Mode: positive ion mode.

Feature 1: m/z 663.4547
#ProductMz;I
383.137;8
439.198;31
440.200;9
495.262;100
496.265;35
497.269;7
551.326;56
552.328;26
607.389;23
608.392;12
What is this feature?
Ion formula C42H64O4P+; adduct and structure open. A better scan would help confirm this. It comes off at 8.3 min.

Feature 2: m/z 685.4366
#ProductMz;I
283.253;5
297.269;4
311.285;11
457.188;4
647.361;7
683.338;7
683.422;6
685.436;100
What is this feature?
Ion formula C42H63NaO4P+; adduct and structure open. Another ion of the same compound would help confirm this. It comes off at 7.9 min.

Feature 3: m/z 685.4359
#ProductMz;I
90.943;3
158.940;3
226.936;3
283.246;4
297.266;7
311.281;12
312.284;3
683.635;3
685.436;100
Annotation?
Ion formula probably C42H63NaO4P+. Another ion of the same compound would help confirm this. It comes off at 9.0 min.

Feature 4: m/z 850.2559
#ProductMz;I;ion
223.045;19;C7H11O8+
284.996;23;C6H7NO12+•
299.049;33;
355.060;100;
356.061;35;
357.058;22;
359.019;35;
371.092;26;C23H15O5+
372.094;14;
429.080;21;
Identity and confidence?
Ion formula probably C42H44NO18+. Another ion of the same compound would help confirm this. It comes off at 7.6 min.

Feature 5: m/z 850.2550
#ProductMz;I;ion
223.045;20;C7H11O8+
284.995;15;
299.049;32;
355.060;100;
356.062;31;
357.058;21;
359.019;31;
371.092;26;C23H15O5+
372.092;12;C15H18NO10+
429.083;20;C21H17O10+
Annotation?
Ion formula probably C42H44NO18+. Another ion of the same compound would help confirm this. It comes off at 7.7 min.

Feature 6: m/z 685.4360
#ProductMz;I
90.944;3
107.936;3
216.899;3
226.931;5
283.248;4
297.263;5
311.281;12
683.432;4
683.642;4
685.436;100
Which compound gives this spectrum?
Ion formula probably C42H63NaO4P+. Another ion of the same compound would help confirm this. It comes off at 9.0 min.

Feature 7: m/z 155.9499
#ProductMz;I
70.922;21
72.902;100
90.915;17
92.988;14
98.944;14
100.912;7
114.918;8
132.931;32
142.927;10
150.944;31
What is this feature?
Reads as inorganic or metal-containing ion. It comes off at 9.5 min.

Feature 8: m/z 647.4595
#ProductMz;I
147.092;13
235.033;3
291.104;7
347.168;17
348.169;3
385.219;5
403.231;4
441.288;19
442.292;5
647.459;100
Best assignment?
Ion formula C42H64O3P+; adduct and structure open. A better scan would help confirm this. It comes off at 7.6 min.

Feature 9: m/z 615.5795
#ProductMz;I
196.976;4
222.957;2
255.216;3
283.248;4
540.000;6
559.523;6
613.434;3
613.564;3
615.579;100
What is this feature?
Ion formula probably C38H76N2NaO2+. A better scan would help confirm this. It comes off at 8.8 min.

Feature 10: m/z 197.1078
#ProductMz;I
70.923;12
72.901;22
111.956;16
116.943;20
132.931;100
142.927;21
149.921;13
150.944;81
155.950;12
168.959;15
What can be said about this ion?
No confident formula. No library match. It comes off at 9.4 min.

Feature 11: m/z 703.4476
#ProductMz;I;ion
439.197;17;
495.262;95;C28H41NaO4P+
496.272;10;
551.327;100;
552.330;10;
607.392;86;C38H56O4P+ loss of C4H9NaO
608.392;9;
663.457;54;
664.459;4;
701.415;7;
Best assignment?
Ion formula probably C42H65NaO5P+. It comes off at 8.4 min.

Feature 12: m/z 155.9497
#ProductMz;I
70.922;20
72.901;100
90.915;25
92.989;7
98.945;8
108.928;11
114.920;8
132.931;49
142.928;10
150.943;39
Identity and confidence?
Reads as inorganic or metal-containing ion. It comes off at 9.4 min.

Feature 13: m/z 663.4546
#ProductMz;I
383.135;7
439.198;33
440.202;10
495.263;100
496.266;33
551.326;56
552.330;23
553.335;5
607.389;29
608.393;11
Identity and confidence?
Ion formula C42H64O4P+; adduct and structure open. A better scan would help confirm this. It comes off at 8.4 min.

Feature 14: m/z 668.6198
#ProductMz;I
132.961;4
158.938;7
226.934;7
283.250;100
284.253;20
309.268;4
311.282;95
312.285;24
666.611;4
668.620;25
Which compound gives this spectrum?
Formula candidates: C41H82NO5+ 0.49. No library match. It comes off at 8.8 min.

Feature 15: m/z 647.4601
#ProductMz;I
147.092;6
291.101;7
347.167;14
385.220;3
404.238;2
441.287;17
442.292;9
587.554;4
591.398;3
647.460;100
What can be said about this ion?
Ion formula C42H64O3P+; adduct and structure open. A better scan would help confirm this. It comes off at 7.5 min.

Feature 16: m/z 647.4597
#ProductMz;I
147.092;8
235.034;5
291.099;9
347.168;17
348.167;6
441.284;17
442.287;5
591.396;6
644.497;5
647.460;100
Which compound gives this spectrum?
Mass differences fit C4H8 to 591.396. Small ions: 147.092 C9H11N2+. No confident formula. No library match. It comes off at 8.1 min.

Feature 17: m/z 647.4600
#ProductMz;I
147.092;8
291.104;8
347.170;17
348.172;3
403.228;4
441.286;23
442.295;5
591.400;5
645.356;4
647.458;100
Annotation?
Ion formula C42H64O3P+; adduct and structure open. A better scan would help confirm this. It comes off at 7.6 min.

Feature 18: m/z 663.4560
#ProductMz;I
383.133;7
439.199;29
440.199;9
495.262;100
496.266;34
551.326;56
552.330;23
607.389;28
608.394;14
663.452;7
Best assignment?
Ion formula C42H64O4P+; adduct and structure open. A better scan would help confirm this. It comes off at 8.3 min.

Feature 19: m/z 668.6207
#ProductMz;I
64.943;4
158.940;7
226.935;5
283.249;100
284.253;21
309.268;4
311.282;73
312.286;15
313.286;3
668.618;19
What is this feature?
Ion formula probably C41H82NO5+. This spectrum alone may not be enough to confirm it. It comes off at 9.0 min.

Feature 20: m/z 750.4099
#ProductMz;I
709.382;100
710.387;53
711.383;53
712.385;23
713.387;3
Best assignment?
Formula candidates: C34H67NNaO11P2+ 0.12. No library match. It comes off at 7.7 min.

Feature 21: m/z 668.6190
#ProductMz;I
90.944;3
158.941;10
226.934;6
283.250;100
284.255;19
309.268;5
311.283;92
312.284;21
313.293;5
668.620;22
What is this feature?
Formula candidates: C41H82NO5+ 0.39. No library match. It comes off at 8.9 min.

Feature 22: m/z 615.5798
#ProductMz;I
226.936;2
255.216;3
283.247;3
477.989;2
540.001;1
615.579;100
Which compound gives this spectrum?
Ion formula probably C38H76N2NaO2+. A better scan would help confirm this. It comes off at 8.9 min.

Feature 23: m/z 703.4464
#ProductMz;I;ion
439.195;15;
495.260;100;
496.260;9;
551.328;98;
552.331;11;
607.391;91;C38H56O4P+ loss of C4H9NaO
608.386;9;
663.454;56;C42H64O4P+ loss of HNaO
664.457;5;
701.413;10;
Annotation?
Ion formula probably C42H65NaO5P+. It comes off at 8.5 min.

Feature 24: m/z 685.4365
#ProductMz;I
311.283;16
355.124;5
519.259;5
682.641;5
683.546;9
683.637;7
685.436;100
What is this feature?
Ion formula probably C42H63NaO4P+. Another ion of the same compound would help confirm this. It comes off at 8.1 min.

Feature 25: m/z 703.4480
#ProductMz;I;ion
439.198;14;
495.263;76;C28H41NaO4P+
496.262;7;
551.327;100;
552.333;7;
607.390;66;
608.389;7;
663.458;48;
664.458;7;
701.415;8;
Which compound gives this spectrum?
Ion formula probably C42H65NaO5P+. It comes off at 8.5 min.

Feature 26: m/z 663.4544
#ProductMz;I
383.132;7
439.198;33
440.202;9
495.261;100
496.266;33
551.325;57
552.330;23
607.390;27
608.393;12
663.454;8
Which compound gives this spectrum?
Ion formula C42H64O4P+; adduct and structure open. A better scan would help confirm this. It comes off at 8.3 min.

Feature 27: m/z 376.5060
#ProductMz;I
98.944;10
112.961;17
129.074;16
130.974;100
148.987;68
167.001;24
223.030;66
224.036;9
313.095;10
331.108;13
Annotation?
Reads as inorganic or metal-containing ion. A better scan would help confirm this. It comes off at 9.5 min.

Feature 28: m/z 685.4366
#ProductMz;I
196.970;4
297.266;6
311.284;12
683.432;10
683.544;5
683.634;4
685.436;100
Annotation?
Ion formula C42H63NaO4P+; adduct and structure open. Another ion of the same compound would help confirm this. It comes off at 8.2 min.

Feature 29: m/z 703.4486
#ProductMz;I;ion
194.980;5;
439.197;24;
495.262;90;C28H41NaO4P+
496.265;12;
551.326;99;C32H49NaO4P+
552.336;7;
607.391;100;C38H56O4P+ loss of C4H9NaO
608.397;11;
663.453;58;
701.413;8;
Annotation?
Ion formula probably C42H65NaO5P+. It comes off at 8.4 min.

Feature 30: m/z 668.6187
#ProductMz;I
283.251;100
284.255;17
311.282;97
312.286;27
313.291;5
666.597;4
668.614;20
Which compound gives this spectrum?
Formula candidates: C41H82NO5+ 0.10. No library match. It comes off at 8.1 min.

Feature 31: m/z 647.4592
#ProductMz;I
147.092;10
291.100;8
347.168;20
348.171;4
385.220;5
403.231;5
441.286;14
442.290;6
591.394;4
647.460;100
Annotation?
Mass differences fit C4H8 to 591.394. Small ions: 147.092 C9H11N2+. No confident formula. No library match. It comes off at 8.0 min.

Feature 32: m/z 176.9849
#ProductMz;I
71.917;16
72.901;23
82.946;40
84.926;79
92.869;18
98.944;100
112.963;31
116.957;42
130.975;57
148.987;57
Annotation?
Reads as inorganic or metal-containing ion. It comes off at 9.5 min.

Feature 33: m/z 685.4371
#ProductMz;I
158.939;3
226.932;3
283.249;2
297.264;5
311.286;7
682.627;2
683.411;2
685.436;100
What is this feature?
Ion formula probably C42H63NaO4P+. Another ion of the same compound would help confirm this. It comes off at 9.0 min.

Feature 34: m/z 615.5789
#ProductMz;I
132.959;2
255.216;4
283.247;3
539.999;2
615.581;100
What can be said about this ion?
Ion formula probably C38H76N2NaO2+. A better scan would help confirm this. It comes off at 8.8 min.

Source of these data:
Organism: Staphylococcus sp.
Instrument: impact HD
Run details: medium: TSB; material: culture extract of skin isolate; setting: human skin isolate; extract: SPE HLB, 100% MeOH elution
Project: Human Skin Microbiome Isolates
